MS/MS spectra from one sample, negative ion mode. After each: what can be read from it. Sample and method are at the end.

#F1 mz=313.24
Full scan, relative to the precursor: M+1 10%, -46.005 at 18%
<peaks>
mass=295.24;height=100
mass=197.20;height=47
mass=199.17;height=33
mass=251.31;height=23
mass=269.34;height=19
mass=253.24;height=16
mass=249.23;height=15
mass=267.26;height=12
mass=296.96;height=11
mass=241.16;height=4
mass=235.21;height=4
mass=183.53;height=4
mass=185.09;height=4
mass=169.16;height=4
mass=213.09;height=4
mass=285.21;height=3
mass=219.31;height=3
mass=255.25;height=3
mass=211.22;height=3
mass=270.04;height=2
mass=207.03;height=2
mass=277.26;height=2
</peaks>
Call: Tentative composition C18H33O4-. The call may need more than this one scan. Observed at 5281 s. Collision energy 35.

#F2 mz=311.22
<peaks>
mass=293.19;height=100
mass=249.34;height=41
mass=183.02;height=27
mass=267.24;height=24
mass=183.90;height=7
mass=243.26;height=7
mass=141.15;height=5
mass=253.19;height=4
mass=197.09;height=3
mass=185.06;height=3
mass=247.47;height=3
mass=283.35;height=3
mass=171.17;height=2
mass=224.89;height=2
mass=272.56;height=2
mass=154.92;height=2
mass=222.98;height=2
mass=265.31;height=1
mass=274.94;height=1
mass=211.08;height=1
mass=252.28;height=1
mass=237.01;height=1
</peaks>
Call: Tentative composition C18H31O4-. The call may need more than this one scan. Observed at 5222 s. Collision energy 35.

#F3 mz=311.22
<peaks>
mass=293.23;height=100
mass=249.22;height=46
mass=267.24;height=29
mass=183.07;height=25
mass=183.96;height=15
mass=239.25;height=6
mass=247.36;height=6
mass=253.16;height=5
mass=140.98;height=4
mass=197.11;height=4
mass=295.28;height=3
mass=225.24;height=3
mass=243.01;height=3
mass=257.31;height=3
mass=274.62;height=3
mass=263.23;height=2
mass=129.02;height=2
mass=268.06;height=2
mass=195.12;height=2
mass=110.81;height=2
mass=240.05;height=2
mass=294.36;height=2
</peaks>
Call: Tentative composition C18H31O4-. The call may need more than this one scan. Observed at 5365 s. Collision energy 35.

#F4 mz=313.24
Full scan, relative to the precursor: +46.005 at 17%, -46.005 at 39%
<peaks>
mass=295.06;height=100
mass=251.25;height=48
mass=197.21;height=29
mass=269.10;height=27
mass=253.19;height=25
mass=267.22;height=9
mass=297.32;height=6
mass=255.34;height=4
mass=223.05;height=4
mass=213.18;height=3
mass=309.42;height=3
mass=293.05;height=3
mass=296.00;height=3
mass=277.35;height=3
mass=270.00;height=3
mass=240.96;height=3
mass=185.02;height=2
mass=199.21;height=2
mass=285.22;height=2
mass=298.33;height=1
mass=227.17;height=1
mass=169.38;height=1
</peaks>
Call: Tentative composition C18H33O4-. The call may need more than this one scan. Observed at 5311 s. Collision energy 35.

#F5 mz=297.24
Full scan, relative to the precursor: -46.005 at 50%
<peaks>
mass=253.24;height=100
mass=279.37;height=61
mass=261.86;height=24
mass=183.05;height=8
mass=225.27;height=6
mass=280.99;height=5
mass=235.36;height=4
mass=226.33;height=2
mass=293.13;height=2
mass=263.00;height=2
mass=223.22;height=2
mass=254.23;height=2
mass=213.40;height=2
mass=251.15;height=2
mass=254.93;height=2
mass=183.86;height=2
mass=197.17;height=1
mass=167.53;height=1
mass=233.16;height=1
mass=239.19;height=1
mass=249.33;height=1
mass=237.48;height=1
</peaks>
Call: Tentative composition C18H33O3-. The call may need more than this one scan. Observed at 5185 s. Collision energy 35.

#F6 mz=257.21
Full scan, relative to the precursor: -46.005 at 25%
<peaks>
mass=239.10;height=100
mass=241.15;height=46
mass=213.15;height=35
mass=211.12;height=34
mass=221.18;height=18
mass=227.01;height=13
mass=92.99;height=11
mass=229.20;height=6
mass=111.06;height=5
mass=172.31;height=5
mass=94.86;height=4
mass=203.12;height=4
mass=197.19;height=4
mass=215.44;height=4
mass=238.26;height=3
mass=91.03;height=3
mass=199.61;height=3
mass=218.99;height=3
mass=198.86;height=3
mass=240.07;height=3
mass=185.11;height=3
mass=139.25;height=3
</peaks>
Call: Tentative composition C15H29O3-. The call may need more than this one scan. Observed at 5421 s. Collision energy 35.

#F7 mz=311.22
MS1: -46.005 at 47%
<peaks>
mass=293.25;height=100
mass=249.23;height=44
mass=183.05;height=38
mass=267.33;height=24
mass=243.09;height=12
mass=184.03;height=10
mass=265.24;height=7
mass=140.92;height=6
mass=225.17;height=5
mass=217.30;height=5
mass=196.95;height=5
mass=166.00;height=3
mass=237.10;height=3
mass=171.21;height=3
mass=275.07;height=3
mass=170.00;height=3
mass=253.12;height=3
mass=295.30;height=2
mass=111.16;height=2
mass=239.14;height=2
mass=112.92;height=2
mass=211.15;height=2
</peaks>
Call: Tentative composition C18H31O4-. The call may need more than this one scan. Observed at 5157 s. Collision energy 35.

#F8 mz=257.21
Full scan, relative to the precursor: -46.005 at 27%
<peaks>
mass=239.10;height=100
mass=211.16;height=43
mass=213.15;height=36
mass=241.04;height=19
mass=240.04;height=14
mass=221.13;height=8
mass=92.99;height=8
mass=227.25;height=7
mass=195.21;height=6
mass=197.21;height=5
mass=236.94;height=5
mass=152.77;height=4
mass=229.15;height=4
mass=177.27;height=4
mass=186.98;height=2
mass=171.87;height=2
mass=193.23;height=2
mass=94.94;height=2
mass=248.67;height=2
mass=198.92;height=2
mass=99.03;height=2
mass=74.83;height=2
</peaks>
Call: Tentative composition C15H29O3-. The call may need more than this one scan. Observed at 5393 s. Collision energy 35.

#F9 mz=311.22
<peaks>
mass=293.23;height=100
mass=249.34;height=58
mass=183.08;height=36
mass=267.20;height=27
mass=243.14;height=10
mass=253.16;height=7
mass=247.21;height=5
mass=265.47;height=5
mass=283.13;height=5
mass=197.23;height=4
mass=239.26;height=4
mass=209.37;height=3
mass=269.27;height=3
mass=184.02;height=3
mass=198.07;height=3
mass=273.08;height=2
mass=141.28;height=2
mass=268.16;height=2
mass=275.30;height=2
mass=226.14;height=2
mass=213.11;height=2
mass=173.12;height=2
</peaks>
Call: Tentative composition C18H31O4-. The call may need more than this one scan. Observed at 5190 s. Collision energy 35.

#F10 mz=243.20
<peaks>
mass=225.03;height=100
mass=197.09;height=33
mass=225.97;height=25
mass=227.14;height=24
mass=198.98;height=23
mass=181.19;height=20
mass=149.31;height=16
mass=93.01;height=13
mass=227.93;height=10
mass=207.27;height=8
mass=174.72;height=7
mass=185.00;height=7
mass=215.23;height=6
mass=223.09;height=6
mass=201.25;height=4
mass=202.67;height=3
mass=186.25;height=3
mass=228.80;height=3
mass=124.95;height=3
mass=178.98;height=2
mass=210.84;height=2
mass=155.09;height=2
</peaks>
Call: Tentative composition C14H27O3-. The call may need more than this one scan. Observed at 5154 s. Collision energy 35.

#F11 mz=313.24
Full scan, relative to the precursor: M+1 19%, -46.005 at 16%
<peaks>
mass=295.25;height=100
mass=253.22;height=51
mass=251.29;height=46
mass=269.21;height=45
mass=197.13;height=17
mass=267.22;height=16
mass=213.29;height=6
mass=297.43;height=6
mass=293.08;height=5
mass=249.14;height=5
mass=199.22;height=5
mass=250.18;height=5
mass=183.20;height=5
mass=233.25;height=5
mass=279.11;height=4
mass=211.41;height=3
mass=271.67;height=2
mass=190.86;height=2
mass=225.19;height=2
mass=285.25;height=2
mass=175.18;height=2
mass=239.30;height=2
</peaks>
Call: Tentative composition C18H33O4-. The call may need more than this one scan. Observed at 5369 s. Collision energy 35.

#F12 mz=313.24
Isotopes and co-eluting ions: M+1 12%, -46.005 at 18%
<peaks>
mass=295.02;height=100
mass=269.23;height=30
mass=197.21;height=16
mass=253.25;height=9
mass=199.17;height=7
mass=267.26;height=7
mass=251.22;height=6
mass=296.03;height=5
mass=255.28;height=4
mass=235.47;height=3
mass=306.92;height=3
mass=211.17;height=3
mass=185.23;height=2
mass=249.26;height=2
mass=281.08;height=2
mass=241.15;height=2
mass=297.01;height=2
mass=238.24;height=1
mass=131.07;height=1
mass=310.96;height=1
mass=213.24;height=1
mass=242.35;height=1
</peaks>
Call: Tentative composition C18H33O4-. The call may need more than this one scan. Observed at 5233 s. Collision energy 35.

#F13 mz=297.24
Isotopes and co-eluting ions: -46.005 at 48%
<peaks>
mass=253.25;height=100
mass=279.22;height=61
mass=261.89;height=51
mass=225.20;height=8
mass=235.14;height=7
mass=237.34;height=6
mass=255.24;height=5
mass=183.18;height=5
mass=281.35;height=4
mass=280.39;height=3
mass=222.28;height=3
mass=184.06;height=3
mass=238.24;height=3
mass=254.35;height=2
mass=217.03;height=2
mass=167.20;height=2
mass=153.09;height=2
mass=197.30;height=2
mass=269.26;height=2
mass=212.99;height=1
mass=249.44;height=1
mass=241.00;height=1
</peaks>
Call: Tentative composition C18H33O3-. The call may need more than this one scan. Observed at 5394 s. Collision energy 35.

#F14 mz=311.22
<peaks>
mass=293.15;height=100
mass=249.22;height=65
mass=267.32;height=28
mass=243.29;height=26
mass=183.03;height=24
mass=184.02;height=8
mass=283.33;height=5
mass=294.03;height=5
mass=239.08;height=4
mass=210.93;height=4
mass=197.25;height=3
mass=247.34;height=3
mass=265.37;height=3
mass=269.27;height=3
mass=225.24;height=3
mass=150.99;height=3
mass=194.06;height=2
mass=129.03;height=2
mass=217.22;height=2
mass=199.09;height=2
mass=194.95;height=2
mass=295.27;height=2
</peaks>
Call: Tentative composition C18H31O4-. The call may need more than this one scan. Observed at 5274 s. Collision energy 35.

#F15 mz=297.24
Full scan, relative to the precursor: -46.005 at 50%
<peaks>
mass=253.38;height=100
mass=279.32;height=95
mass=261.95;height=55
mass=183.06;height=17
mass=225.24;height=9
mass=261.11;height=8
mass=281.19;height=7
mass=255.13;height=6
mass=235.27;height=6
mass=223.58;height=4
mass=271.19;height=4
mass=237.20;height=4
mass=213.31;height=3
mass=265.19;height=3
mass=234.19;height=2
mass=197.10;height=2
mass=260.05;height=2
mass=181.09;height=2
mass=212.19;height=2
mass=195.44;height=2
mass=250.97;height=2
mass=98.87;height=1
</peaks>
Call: Tentative composition C18H33O3-. The call may need more than this one scan. Observed at 5282 s. Collision energy 35.

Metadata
MS platform: LTQ-FT (Thermo Fisher Scientific)
This injection: blank or medium control
Title: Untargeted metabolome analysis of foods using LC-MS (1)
